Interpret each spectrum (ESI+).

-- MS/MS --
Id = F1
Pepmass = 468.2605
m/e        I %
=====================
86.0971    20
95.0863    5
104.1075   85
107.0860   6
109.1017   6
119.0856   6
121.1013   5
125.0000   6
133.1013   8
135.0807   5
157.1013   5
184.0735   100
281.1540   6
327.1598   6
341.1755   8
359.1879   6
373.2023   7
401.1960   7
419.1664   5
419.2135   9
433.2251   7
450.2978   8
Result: Candidate ion formulas, none certain: C24H38NO8+, score 0.20. By mass alone: 157.1013 C12H13+, 135.0807 C9H11O+, 133.1013 C10H13+, 121.1013 C9H13+, 119.0856 C9H11+, 109.1017 C8H13+, 107.0860 C8H11+, 104.1075 C5H14NO+, 95.0863 C7H11+, 86.0971 C5H12N+. Often a marker: 104.1075 (choline); isomers are possible. Retention 9.7 min.

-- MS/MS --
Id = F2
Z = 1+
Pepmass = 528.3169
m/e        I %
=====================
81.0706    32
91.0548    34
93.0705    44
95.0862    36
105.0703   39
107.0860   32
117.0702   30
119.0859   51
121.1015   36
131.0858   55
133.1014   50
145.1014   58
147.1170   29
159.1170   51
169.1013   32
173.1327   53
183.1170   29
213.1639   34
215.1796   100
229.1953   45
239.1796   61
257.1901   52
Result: Tentative composition C27H46NO9+. Retention 9.7 min.
Annotated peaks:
257.1901 C18H25O+
239.1796 C18H23+
229.1953 C17H25+
215.1796 C16H23+
213.1639 C16H21+
183.1170 C14H15+
173.1327 C13H17+
169.1013 C13H13+
159.1170 C12H15+
147.1170 C11H15+
145.1014 C11H13+
133.1014 C10H13+
131.0858 C10H11+
121.1015 C9H13+
119.0859 C9H11+
117.0702 C9H9+
107.0860 C8H11+
105.0703 C8H9+
95.0862 C7H11+
93.0705 C7H9+
91.0548 C7H7+
81.0706 C6H9+

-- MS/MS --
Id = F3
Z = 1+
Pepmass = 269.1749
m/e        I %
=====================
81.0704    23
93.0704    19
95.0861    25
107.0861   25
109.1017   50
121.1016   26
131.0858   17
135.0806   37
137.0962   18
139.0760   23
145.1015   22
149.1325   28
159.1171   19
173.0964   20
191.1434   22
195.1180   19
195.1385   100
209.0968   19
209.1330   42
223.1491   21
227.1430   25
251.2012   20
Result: C15H25O4+; most likely C15H24O4 as [M+H]+. No structure assigned. Retention 9.8 min.
Annotated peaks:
195.1385 C12H19O2+ loss of C3H6O2
191.1434 C13H19O+ loss of C2H6O3
159.1171 C12H15+ loss of C3H10O4
149.1325 C11H17+ loss of C4H8O4
145.1015 C11H13+ loss of C4H12O4
139.0760 C8H11O2+ loss of C7H14O2
137.0962 C9H13O+ loss of C6H12O3
135.0806 C9H11O+ loss of C6H14O3
131.0858 C10H11+ loss of C5H14O4
121.1016 C9H13+ loss of C6H12O4
109.1017 C8H13+ loss of C7H12O4
107.0861 C8H11+ loss of C7H14O4
95.0861 C7H11+ loss of C8H14O4
93.0704 C7H9+ loss of C8H16O4
81.0704 C6H9+ loss of C9H16O4

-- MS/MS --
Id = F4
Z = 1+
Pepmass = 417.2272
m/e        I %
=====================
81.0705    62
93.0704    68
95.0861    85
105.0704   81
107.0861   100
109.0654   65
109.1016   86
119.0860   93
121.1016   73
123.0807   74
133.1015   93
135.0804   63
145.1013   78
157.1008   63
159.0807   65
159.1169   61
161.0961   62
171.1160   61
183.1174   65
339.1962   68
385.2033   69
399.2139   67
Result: Tentative composition C25H29N4O2+. Retention 9.8 min.
Annotated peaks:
385.2033 C24H25N4O+ loss of CH4O
339.1962 C20H25N3O2+•
183.1174 C14H15+
161.0961 C11H13O+
159.1169 C12H15+
159.0807 C11H11O+
145.1013 C11H13+
135.0804 C9H11O+
133.1015 C10H13+
123.0807 C8H11O+
121.1016 C9H13+
119.0860 C9H11+
109.1016 C8H13+
109.0654 C7H9O+
107.0861 C8H11+
105.0704 C8H9+
95.0861 C7H11+
93.0704 C7H9+
81.0705 C6H9+

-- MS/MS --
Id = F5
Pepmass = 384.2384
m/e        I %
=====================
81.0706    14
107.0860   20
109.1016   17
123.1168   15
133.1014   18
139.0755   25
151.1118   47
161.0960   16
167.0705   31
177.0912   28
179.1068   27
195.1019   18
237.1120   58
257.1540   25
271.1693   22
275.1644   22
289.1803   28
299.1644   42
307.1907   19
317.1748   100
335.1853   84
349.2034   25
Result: C20H34NO6+; most likely C20H30O6 as [M+NH4]+. No structure assigned. Retention 9.8 min.
Annotated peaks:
349.2034 C20H29O5+ loss of H2O + NH3
307.1907 C18H27O4+ loss of C2H7NO2
299.1644 C19H23O3+ loss of CH11NO3
289.1803 C18H25O3+ loss of C2H9NO3
275.1644 C17H23O3+ loss of C3H11NO3
257.1540 C17H21O2+ loss of C3H13NO4
195.1019 C11H15O3+ loss of C9H19NO3
179.1068 C11H15O2+
177.0912 C11H13O2+
167.0705 C9H11O3+
161.0960 C11H13O+
151.1118 C10H15O+
139.0755 C8H11O2+
133.1014 C10H13+
123.1168 C9H15+
109.1016 C8H13+
107.0860 C8H11+
81.0706 C6H9+

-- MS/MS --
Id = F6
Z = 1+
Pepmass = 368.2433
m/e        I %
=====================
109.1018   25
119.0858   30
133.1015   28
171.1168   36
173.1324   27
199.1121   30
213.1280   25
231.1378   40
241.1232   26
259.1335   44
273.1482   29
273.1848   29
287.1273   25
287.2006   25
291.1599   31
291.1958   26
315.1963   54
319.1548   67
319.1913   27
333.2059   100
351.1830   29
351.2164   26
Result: C20H34NO5+; most likely C20H30O5 as [M+NH4]+. No structure assigned. Retention 9.8 min.
Annotated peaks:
319.1913 C19H27O4+ loss of CH7NO
315.1963 C20H27O3+ loss of 2 H2O + NH3
291.1958 C18H27O3+ loss of C2H7NO2
291.1599 C17H23O4+ loss of C3H11NO
199.1121 C14H15O+ loss of C6H19NO4
173.1324 C13H17+ loss of C7H17NO5
171.1168 C13H15+ loss of C7H19NO5
133.1015 C10H13+
119.0858 C9H11+
109.1018 C8H13+

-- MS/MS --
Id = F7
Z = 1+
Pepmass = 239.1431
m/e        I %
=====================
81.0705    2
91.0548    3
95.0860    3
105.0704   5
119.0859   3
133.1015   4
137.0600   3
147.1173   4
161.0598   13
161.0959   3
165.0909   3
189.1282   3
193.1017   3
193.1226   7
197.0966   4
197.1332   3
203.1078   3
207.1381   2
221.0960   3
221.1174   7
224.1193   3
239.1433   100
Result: Tentative composition C17H19O+. A better scan would help confirm this. Retention 9.9 min.
Annotated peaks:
239.1433 C17H19O+ precursor
197.1332 C15H17+ loss of C2H2O
197.0966 C14H13O+ loss of C3H6
193.1017 C15H13+ loss of C2H6O
189.1282 C13H17O+ loss of C4H2
161.0959 C11H13O+ loss of C6H6
147.1173 C11H15+ loss of C6H4O
133.1015 C10H13+ loss of C7H6O
119.0859 C9H11+ loss of C8H8O
105.0704 C8H9+ loss of C9H10O
95.0860 C7H11+ loss of C10H8O
91.0548 C7H7+ loss of C10H12O
81.0705 C6H9+ loss of C11H10O

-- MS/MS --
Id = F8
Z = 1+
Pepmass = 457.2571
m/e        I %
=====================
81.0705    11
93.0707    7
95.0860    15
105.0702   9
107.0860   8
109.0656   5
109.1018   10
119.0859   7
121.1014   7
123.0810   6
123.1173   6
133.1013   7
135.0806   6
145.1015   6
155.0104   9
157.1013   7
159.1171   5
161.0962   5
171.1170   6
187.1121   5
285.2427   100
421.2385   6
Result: Likely the lipid LPG 14:0 (C20H41O9P, [M+H]+). Retention 9.9 min.
Annotated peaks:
285.2427 C17H33O3+ loss of C3H9O6P
187.1121 C13H15O+
171.1170 C13H15+
161.0962 C11H13O+
159.1171 C12H15+
157.1013 C12H13+
155.0104 C3H8O5P+
145.1015 C11H13+
135.0806 C9H11O+
133.1013 C10H13+
123.1173 C9H15+
123.0810 C8H11O+
121.1014 C9H13+
119.0859 C9H11+
109.1018 C8H13+
109.0656 C7H9O+
107.0860 C8H11+
105.0702 C8H9+
95.0860 C7H11+
93.0707 C7H9+
81.0705 C6H9+

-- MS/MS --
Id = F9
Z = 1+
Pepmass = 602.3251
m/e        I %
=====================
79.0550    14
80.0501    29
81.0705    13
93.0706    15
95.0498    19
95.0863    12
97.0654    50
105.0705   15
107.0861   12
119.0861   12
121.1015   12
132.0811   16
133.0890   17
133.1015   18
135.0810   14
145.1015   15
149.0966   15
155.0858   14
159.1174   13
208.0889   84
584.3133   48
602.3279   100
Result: By mass alone: 159.1174 C12H15+, 155.0858 C12H11+, 149.0966 C10H13O+, 145.1015 C11H13+, 135.0810 C9H11O+, 133.1015 C10H13+, 132.0811 C9H10N+, 121.1015 C9H13+, 119.0861 C9H11+, 107.0861 C8H11+, 105.0705 C8H9+, 97.0654 C6H9O+, 95.0863 C7H11+, 95.0498 C6H7O+, 93.0706 C7H9+, 81.0705 C6H9+, 80.0501 C5H6N+, 79.0550 C6H7+. Retention 9.9 min.

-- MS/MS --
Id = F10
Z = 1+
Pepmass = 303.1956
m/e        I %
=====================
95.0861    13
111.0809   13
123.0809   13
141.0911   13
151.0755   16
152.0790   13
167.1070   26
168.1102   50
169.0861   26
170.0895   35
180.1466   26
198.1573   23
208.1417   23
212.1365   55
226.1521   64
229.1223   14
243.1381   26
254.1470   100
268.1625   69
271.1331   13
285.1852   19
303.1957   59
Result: Tentative composition C19H27O3+. Retention 9.9 min.

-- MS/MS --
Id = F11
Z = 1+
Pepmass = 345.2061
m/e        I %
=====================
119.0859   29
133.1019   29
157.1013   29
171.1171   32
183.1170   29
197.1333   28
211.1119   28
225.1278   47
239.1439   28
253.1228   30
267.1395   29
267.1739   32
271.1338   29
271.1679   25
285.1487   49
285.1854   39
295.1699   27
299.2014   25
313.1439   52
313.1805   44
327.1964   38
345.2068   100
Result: Composition C21H29O4+; not identified further. Retention 9.9 min.
Annotated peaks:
345.2068 C21H29O4+ precursor
327.1964 C21H27O3+ loss of H2O
313.1805 C20H25O3+ loss of CH4O
299.2014 C20H27O2+ loss of CH2O2
295.1699 C20H23O2+ loss of CH6O2
285.1854 C19H25O2+ loss of C2H4O2
285.1487 C18H21O3+ loss of C3H8O
271.1338 C17H19O3+ loss of C4H10O
267.1395 C18H19O2+ loss of C3H10O2
239.1439 C17H19O+ loss of C4H10O3
225.1278 C16H17O+ loss of C5H12O3
211.1119 C15H15O+ loss of C6H14O3
197.1333 C15H17+ loss of C6H12O4
183.1170 C14H15+ loss of C7H14O4
171.1171 C13H15+ loss of C8H14O4
157.1013 C12H13+ loss of C9H16O4
133.1019 C10H13+
119.0859 C9H11+

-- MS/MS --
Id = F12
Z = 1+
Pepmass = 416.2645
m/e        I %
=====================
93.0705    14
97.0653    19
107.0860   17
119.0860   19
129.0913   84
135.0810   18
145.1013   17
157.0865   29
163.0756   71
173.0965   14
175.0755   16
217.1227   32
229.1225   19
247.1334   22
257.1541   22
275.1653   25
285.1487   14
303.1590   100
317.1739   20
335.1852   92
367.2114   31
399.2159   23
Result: C21H38NO7+; most likely C21H34O7 as [M+NH4]+. No structure assigned. Retention 10.0 min.
Annotated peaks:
285.1487 C18H21O3+ loss of C3H17NO4
217.1227 C14H17O2+ loss of C7H21NO5
175.0755 C11H11O2+
163.0756 C10H11O2+
157.0865 C8H13O3+
145.1013 C11H13+
135.0810 C9H11O+
129.0913 C7H13O2+
119.0860 C9H11+
107.0860 C8H11+
97.0653 C6H9O+
93.0705 C7H9+

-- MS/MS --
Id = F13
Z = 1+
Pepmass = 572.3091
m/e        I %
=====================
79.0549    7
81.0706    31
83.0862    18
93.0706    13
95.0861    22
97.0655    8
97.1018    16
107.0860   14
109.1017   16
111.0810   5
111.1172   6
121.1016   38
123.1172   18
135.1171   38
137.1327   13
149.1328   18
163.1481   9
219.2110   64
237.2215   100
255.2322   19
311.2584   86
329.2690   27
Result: Likely the lipid SQMG 16:1 (C25H46O11S, [M+NH4]+). Retention 10.0 min.
Annotated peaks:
329.2690 C19H37O4+
311.2584 C19H35O3+
255.2322 C16H31O2+
237.2215 C16H29O+
219.2110 C16H27+
163.1481 C12H19+
149.1328 C11H17+
137.1327 C10H17+
135.1171 C10H15+
123.1172 C9H15+
121.1016 C9H13+
111.1172 C8H15+
111.0810 C7H11O+
109.1017 C8H13+
107.0860 C8H11+
97.1018 C7H13+
97.0655 C6H9O+
95.0861 C7H11+
93.0706 C7H9+
83.0862 C6H11+
81.0706 C6H9+
79.0549 C6H7+

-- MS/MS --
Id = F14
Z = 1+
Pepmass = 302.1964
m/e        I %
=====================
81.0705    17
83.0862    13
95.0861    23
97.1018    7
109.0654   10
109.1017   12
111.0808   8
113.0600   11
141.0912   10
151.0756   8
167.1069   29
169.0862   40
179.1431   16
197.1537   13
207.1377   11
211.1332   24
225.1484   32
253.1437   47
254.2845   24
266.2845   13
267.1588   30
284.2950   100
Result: C15H28NO5+; most likely C15H24O5 as [M+NH4]+. No structure assigned. Retention 10.0 min.
Annotated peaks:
253.1437 C14H21O4+ loss of CH7NO
211.1332 C12H19O3+ loss of C3H9NO2
197.1537 C12H21O2+ loss of C3H7NO3
179.1431 C12H19O+ loss of C3H9NO4
169.0862 C9H13O3+ loss of C6H15NO2
167.1069 C10H15O2+ loss of C5H13NO3
151.0756 C9H11O2+ loss of C6H17NO3
141.0912 C8H13O2+ loss of C7H15NO3
113.0600 C6H9O2+ loss of C9H19NO3
111.0808 C7H11O+ loss of C8H17NO4
109.1017 C8H13+ loss of C7H15NO5
109.0654 C7H9O+ loss of C8H19NO4
97.1018 C7H13+
95.0861 C7H11+
83.0862 C6H11+
81.0705 C6H9+

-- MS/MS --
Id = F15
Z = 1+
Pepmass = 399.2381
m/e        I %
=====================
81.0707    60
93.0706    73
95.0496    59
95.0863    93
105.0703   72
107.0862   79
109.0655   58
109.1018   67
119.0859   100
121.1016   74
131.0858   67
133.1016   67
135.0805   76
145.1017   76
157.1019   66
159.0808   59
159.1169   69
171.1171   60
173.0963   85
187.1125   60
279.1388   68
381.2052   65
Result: Tentative composition C21H35O7+. Retention 10.0 min.
Annotated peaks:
187.1125 C13H15O+
171.1171 C13H15+
159.1169 C12H15+
159.0808 C11H11O+
157.1019 C12H13+
145.1017 C11H13+
135.0805 C9H11O+
133.1016 C10H13+
131.0858 C10H11+
121.1016 C9H13+
119.0859 C9H11+
109.1018 C8H13+
109.0655 C7H9O+
107.0862 C8H11+
105.0703 C8H9+
95.0863 C7H11+
95.0496 C6H7O+
93.0706 C7H9+
81.0707 C6H9+

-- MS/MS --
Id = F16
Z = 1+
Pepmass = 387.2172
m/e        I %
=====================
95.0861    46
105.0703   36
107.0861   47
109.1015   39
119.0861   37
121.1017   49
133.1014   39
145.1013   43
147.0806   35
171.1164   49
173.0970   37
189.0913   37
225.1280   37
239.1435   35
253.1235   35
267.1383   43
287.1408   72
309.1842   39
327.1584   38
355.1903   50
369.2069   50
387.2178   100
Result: Tentative composition C23H31O5+. Retention 10.0 min.
Annotated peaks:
387.2178 C23H31O5+ precursor
369.2069 C23H29O4+ loss of H2O
267.1383 C18H19O2+ loss of C5H12O3
253.1235 C17H17O2+ loss of C6H14O3
239.1435 C17H19O+ loss of C6H12O4
225.1280 C16H17O+ loss of C7H14O4
189.0913 C12H13O2+ loss of C11H18O3
147.0806 C10H11O+
145.1013 C11H13+
133.1014 C10H13+
121.1017 C9H13+
119.0861 C9H11+
109.1015 C8H13+
107.0861 C8H11+
105.0703 C8H9+
95.0861 C7H11+

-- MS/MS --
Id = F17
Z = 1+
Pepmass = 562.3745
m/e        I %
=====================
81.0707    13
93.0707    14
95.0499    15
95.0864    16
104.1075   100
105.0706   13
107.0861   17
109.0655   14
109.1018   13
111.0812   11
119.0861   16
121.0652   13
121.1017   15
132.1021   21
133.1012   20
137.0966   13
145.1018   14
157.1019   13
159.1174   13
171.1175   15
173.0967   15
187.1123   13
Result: Candidate ion formulas, none certain: C32H52NO7+, score 0.88. If C32H52NO7+: main product ions: 187.1123 C13H15O+, 171.1175 C13H15+, 159.1174 C12H15+, 157.1019 C12H13+, 145.1018 C11H13+, 137.0966 C9H13O+, 133.1012 C10H13+, 132.1021 C6H14NO2+, 121.1017 C9H13+, 121.0652 C8H9O+, 119.0861 C9H11+, 111.0812 C7H11O+, 109.1018 C8H13+, 109.0655 C7H9O+, 107.0861 C8H11+, 105.0706 C8H9+, 104.1075 C5H14NO+, 95.0864 C7H11+, 95.0499 C6H7O+, 93.0707 C7H9+, 81.0707 C6H9+. Retention 10.0 min.

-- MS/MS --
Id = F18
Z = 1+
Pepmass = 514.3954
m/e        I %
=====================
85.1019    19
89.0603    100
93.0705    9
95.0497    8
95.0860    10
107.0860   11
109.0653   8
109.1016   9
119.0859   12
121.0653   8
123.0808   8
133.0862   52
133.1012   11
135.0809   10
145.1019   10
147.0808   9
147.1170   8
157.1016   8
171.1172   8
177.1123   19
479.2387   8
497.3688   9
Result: [M+NH4]+ of C25H52O9; a weak lead is CCCCCCCCCOCCOCCOCCOCCOCCOCCOCCOCCO or something close to it. Likely class: Organooxygen compounds. Retention 10.0 min.
Annotated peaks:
497.3688 C25H53O9+ loss of NH3
177.1123 C8H17O4+
171.1172 C13H15+
157.1016 C12H13+
147.1170 C11H15+
147.0808 C10H11O+
145.1019 C11H13+
135.0809 C9H11O+
133.1012 C10H13+
133.0862 C6H13O3+
123.0808 C8H11O+
121.0653 C8H9O+
119.0859 C9H11+
109.1016 C8H13+
109.0653 C7H9O+
107.0860 C8H11+
95.0860 C7H11+
95.0497 C6H7O+
93.0705 C7H9+
89.0603 C4H9O2+
85.1019 C6H13+
Chance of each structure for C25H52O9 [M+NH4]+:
CCCCCCCCCOCCOCCOCCOCCOCCOCCOCCOCCO, p=0.27
not listed, p=0.73

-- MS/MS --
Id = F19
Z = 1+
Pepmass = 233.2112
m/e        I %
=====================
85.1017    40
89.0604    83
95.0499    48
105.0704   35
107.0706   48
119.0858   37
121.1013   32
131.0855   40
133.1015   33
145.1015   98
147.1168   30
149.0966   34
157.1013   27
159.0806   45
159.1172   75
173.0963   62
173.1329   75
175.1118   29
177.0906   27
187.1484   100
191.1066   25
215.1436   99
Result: Tentative composition C13H29O3+. Retention 10.0 min.

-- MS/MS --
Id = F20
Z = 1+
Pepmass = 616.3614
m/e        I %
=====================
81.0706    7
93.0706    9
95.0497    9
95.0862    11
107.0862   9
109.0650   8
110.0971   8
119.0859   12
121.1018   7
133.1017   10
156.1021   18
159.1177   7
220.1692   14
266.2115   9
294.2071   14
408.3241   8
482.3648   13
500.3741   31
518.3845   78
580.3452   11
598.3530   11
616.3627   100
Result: Losses from the precursor: H2O to 598.3530. By mass alone: 159.1177 C12H15+, 133.1017 C10H13+, 121.1018 C9H13+, 119.0859 C9H11+, 110.0971 C7H12N+, 109.0650 C7H9O+, 107.0862 C8H11+, 95.0862 C7H11+, 95.0497 C6H7O+, 93.0706 C7H9+, 81.0706 C6H9+. Retention 10.0 min.

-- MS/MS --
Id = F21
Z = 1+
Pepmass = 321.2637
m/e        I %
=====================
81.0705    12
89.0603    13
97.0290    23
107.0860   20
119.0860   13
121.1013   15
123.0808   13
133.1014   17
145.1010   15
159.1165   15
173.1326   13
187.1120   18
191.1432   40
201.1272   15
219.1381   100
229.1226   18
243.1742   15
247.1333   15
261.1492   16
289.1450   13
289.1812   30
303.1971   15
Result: Composition C17H37O5+; not identified further. A better scan would help confirm this. Retention 10.0 min.

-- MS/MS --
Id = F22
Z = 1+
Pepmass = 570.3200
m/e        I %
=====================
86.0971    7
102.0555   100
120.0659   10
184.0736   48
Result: Candidate ion formulas, none certain: C29H49NO8P+, score 0.30. By mass alone: 120.0659 C4H10NO3+, 102.0555 C4H8NO2+, 86.0971 C5H12N+. Retention 10.1 min.

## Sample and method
Source given for the study: environmental samples
Instrument: Q Exactive
Preparation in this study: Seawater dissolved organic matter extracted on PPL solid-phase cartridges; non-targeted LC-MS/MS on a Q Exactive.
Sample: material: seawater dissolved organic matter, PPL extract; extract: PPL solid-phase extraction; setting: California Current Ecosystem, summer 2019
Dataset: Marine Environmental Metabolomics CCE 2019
